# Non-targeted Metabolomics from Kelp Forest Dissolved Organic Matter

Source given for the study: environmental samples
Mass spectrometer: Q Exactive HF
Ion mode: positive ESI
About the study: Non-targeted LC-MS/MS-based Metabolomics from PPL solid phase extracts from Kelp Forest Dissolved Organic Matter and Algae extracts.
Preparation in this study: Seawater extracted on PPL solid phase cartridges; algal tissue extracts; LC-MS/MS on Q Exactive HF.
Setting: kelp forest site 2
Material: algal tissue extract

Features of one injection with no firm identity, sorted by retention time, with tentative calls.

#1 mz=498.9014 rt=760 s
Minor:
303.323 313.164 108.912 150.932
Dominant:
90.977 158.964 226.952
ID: Probably not a sample metabolite as such: salt cluster ion, C7H3O10F6Na6+.

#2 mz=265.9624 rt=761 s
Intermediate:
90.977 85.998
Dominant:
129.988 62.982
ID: Likely inorganic or metal-containing ion.

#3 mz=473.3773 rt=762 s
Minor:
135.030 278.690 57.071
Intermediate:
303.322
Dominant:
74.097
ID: Small ions: 74.097 C4H12N+. Ranked ion formulas (unconfirmed): C26H53N2O3S+ 0.13. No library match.

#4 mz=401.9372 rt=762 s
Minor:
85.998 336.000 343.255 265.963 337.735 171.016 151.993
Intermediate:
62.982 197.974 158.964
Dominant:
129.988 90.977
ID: Likely inorganic or metal-containing ion.

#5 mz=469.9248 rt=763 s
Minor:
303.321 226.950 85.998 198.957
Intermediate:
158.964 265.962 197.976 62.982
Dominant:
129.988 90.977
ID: Likely inorganic or metal-containing ion.

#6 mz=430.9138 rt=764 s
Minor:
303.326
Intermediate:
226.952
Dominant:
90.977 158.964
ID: Probably not a sample metabolite as such: salt cluster ion, C6H6O12Na7+.

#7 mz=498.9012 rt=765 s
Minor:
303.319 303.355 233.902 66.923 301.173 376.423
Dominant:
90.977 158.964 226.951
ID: Probably not a sample metabolite as such: salt cluster ion, C7H3O10F6Na6+.

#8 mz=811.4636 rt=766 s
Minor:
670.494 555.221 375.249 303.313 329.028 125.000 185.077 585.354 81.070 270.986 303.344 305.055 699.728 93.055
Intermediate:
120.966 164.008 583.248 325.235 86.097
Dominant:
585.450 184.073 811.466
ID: Small ions: 86.097 C5H12N+, 81.070 C6H9+. Formula: undetermined. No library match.
